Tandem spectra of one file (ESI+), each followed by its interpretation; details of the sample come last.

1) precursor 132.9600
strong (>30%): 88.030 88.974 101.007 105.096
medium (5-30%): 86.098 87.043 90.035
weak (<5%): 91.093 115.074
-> Reads as inorganic or metal-containing ion. This scan alone may not settle the call. (p = 0.78). Retention time: 590 s.

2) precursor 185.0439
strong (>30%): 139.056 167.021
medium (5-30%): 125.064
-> Ion formula C8H9O5+; adduct and structure open. This scan alone may not settle the call. Some main peaks are unassigned, so the spectrum may be mixed. Retention time: 602 s.

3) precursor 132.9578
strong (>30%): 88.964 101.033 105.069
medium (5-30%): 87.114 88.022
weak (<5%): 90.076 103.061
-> Reads as inorganic or metal-containing ion. This scan alone may not settle the call. (p = 0.74). Retention time: 604 s.

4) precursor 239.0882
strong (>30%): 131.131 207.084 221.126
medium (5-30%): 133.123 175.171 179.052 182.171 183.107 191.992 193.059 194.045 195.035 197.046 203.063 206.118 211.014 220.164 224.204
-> Reads as siloxane background ion. This scan alone may not settle the call. (p = 0.87). Retention time: 605 s.

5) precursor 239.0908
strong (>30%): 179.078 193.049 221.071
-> Tentative composition C12H15O5+. This scan alone may not settle the call. Some main peaks are unassigned, so the spectrum may be mixed. Retention time: 617 s.

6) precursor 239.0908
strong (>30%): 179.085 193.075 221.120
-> Tentative composition C12H15O5+. This scan alone may not settle the call. Some main peaks are unassigned, so the spectrum may be mixed. Retention time: 618 s.

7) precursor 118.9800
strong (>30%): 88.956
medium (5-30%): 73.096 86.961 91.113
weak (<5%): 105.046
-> Reads as inorganic or metal-containing ion. This scan alone may not settle the call. (p = 0.78). Retention time: 618 s.

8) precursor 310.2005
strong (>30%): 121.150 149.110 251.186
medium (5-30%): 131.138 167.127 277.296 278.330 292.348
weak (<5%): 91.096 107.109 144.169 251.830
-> Tentative composition C15H29NNaO4+. This ion alone may not settle the call. Some main peaks are unassigned, so the spectrum may be mixed. Retention time: 627 s.

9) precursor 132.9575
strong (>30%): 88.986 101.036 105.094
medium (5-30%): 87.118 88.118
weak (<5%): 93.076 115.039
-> Reads as inorganic or metal-containing ion. This scan alone may not settle the call. (p = 0.74). Retention time: 629 s.

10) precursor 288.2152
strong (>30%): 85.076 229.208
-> Tentative composition C15H30NO4+. This scan alone may not settle the call. Some main peaks are unassigned, so the spectrum may be mixed. Retention time: 631 s.

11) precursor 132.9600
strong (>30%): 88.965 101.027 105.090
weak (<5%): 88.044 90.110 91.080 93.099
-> Reads as inorganic or metal-containing ion. This scan alone may not settle the call. (p = 0.78). Retention time: 638 s.

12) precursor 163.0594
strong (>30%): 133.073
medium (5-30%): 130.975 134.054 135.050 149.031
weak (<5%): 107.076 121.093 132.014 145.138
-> Tentative composition C6H11O5+. This scan alone may not settle the call. Some main peaks are unassigned, so the spectrum may be mixed. Retention time: 644 s.

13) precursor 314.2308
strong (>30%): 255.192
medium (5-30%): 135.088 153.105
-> Tentative composition C17H32NO4+. This scan alone may not settle the call. Some main peaks are unassigned, so the spectrum may be mixed. Retention time: 647 s.

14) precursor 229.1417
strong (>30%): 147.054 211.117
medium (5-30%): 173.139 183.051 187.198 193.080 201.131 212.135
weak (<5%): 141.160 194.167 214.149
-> Tentative composition C12H21O4+. This scan alone may not settle the call. Some main peaks are unassigned, so the spectrum may be mixed. Retention time: 663 s.

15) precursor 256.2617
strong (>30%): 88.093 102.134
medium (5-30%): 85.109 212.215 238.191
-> Tentative composition C16H34NO+. This scan alone may not settle the call. Retention time: 667 s.

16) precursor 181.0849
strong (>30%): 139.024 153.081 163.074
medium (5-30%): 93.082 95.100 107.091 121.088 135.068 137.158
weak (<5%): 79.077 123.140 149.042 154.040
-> Tentative composition C10H13O3+. This scan alone may not settle the call. Some main peaks are unassigned, so the spectrum may be mixed. Retention time: 673 s.

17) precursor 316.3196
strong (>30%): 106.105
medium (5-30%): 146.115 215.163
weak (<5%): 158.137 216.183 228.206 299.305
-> Tentative composition C19H42NO2+. This scan alone may not settle the call. Some main peaks are unassigned, so the spectrum may be mixed. Retention time: 678 s.

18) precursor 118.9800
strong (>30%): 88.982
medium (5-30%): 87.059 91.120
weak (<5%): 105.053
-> Reads as inorganic or metal-containing ion. This scan alone may not settle the call. (p = 0.78). Retention time: 688 s.

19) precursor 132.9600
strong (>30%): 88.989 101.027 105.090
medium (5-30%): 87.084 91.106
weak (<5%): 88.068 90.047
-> Reads as inorganic or metal-containing ion. This scan alone may not settle the call. (p = 0.78). Retention time: 689 s.

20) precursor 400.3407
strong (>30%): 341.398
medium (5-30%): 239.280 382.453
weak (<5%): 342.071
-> Tentative composition C23H46NO4+. This scan alone may not settle the call. Some main peaks are unassigned, so the spectrum may be mixed. Retention time: 692 s.

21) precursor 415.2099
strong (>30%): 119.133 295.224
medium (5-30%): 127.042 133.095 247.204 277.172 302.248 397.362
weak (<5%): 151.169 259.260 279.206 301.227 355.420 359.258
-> Tentative composition C24H31O6+. This scan alone may not settle the call. Some main peaks are unassigned, so the spectrum may be mixed. Retention time: 692 s.

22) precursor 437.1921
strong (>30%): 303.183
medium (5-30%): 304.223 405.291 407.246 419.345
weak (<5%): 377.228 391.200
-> Tentative composition C24H30NaO6+. This ion alone may not settle the call. Retention time: 694 s.

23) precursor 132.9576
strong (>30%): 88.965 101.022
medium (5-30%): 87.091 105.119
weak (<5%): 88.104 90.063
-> Reads as inorganic or metal-containing ion. This scan alone may not settle the call. (p = 0.74). Retention time: 697 s.

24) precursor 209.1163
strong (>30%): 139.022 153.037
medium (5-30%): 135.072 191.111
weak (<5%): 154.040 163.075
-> Ion formula C12H17O3+; adduct and structure open. This scan alone may not settle the call. Some main peaks are unassigned, so the spectrum may be mixed. Retention time: 698 s.

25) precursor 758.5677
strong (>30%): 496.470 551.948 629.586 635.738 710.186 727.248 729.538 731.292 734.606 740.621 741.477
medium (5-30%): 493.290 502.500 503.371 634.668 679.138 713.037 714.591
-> Tentative composition C42H81NO8P+. This scan alone may not settle the call. Some main peaks are unassigned, so the spectrum may be mixed. Retention time: 702 s.

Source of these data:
MS platform: LTQ Orbitrap Velos (Thermo Scientific)
Study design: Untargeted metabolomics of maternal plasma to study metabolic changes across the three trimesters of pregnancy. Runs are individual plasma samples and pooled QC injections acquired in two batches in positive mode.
Run type: pooled QC
Dataset: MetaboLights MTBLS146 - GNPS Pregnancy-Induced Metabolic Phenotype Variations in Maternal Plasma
Keywords: Homo sapiens
